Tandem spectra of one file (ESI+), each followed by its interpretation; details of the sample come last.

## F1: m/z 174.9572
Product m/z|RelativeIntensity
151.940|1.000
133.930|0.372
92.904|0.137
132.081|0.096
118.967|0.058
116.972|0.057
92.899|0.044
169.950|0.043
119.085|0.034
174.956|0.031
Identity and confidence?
Likely inorganic or metal-containing ion. Eluted at 3.0 min.

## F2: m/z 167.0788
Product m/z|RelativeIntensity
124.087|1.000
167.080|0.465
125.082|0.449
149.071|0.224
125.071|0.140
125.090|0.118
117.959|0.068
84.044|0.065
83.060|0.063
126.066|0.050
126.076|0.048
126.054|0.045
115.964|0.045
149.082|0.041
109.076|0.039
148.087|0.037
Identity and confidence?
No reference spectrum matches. No formula scored well. Eluted at 5.7 min.

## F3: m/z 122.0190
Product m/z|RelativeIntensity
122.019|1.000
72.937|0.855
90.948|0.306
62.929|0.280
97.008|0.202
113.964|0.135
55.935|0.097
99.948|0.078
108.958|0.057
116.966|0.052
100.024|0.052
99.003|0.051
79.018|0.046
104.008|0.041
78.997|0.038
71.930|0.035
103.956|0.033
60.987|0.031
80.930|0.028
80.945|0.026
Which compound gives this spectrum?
Likely inorganic or metal-containing ion. Eluted at 6.5 min.

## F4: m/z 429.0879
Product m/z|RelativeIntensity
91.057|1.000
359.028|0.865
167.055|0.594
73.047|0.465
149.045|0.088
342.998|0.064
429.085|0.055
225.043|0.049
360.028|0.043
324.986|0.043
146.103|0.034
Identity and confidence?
Likely siloxane background ion. Eluted at 3.0 min.

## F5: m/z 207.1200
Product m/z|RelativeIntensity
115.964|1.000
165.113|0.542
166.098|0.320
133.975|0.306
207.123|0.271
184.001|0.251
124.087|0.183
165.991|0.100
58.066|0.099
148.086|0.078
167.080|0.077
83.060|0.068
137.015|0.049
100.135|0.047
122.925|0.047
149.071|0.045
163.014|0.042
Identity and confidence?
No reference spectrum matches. No formula scored well. Eluted at 5.7 min.

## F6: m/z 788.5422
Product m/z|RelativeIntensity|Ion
184.073|1.000|C5H15NO4P+
603.534|0.256|C39H71O4+
95.085|0.145|C7H11+
81.070|0.124|C6H9+
109.101|0.124|C8H13+
121.101|0.101|C9H13+
86.097|0.100|C5H12N+
69.070|0.093|C5H9+
67.055|0.089|C5H7+
638.468|0.088|C40H65NO3P+
83.085|0.083|C6H11+
692.065|0.081|
185.077|0.076|
388.842|0.073|
355.794|0.070|
162.081|0.066|
57.070|0.058|C4H9+
What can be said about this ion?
Probably PS 36:2, C42H78NO10P, as [M+H]+. Eluted at 2.5 min.

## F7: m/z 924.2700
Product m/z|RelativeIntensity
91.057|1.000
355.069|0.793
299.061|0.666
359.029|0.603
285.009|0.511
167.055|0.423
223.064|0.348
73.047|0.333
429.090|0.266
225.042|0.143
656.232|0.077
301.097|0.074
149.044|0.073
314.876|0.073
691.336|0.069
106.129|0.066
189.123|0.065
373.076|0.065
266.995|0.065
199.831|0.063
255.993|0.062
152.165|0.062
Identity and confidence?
Likely siloxane background ion. Eluted at 3.8 min.

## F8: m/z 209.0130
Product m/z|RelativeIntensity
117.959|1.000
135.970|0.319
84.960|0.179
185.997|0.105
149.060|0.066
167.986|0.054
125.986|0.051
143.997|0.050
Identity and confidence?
Likely inorganic or metal-containing ion. Eluted at 6.1 min.

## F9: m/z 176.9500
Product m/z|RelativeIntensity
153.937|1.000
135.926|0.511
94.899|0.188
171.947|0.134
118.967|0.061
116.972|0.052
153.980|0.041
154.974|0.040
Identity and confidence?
Likely inorganic or metal-containing ion. Eluted at 6.0 min.

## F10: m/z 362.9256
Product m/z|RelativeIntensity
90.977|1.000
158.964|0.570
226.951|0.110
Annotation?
Likely salt cluster ion: C5H5O10Na6+. Eluted at 5.0 min.

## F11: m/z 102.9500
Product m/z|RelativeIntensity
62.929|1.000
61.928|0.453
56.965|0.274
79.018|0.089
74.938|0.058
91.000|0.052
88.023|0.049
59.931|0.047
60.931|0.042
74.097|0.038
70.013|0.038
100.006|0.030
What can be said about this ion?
Likely inorganic or metal-containing ion. Eluted at 6.0 min.

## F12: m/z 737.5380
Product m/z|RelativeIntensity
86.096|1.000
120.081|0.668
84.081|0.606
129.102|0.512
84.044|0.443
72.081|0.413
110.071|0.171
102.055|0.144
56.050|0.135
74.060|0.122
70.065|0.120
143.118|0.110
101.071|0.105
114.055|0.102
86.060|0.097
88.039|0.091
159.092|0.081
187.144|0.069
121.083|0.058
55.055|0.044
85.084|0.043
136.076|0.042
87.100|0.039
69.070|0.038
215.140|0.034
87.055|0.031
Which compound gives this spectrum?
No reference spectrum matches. No formula scored well. Eluted at 10.0 min.

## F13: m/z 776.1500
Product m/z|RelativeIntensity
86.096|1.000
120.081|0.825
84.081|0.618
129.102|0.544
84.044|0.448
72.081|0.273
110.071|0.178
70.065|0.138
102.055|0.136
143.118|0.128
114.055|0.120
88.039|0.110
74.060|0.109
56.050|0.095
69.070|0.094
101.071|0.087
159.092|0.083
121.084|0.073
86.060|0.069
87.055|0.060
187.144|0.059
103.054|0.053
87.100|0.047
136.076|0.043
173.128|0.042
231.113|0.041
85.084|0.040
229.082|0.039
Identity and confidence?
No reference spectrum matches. No formula scored well. Eluted at 10.0 min.

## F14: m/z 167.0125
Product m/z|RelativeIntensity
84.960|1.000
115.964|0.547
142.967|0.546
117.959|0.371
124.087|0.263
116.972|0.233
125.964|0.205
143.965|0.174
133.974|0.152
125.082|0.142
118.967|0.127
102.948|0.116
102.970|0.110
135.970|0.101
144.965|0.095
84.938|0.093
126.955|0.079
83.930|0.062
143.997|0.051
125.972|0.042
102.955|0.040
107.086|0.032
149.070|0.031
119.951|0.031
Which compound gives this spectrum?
Likely inorganic or metal-containing ion. Eluted at 10.3 min.

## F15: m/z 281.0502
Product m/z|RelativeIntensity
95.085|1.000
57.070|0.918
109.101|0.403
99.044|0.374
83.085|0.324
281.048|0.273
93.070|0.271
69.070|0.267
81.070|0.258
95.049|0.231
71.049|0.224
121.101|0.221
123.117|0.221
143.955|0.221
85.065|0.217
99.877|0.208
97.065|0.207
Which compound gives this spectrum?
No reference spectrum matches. No formula scored well. Eluted at 2.6 min.

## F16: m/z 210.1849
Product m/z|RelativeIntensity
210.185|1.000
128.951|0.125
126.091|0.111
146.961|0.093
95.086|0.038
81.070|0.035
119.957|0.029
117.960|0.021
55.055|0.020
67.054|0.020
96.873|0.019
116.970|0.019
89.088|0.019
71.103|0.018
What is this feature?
Composition C13H24NO+; not identified further. Another ion of the same compound would help confirm this. Eluted at 2.3 min.

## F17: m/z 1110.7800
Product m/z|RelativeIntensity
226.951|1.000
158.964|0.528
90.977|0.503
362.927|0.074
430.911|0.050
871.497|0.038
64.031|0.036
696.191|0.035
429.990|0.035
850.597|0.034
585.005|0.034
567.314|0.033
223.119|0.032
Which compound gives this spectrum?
Likely salt cluster ion: C16H12O28F6Na15+. Eluted at 5.8 min.

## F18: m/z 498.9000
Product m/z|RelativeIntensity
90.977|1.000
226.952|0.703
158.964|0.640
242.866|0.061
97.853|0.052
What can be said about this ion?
Likely salt cluster ion: C7H3O10F6Na6+. Eluted at 5.1 min.

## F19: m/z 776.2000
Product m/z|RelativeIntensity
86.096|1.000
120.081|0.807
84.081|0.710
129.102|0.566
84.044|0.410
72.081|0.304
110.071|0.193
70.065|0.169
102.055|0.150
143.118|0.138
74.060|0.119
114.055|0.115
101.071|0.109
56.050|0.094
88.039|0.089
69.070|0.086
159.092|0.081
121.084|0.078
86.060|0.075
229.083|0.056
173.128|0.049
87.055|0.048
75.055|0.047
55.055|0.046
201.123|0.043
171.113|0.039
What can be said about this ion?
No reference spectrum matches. No formula scored well. Eluted at 2.0 min.

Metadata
Acquired on: Q Exactive
Study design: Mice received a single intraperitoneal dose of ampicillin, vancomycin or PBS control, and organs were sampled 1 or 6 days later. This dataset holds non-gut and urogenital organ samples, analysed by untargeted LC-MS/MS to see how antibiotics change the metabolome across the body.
Run type: blank
Title: ABX 3D Mouse Plates 22-28
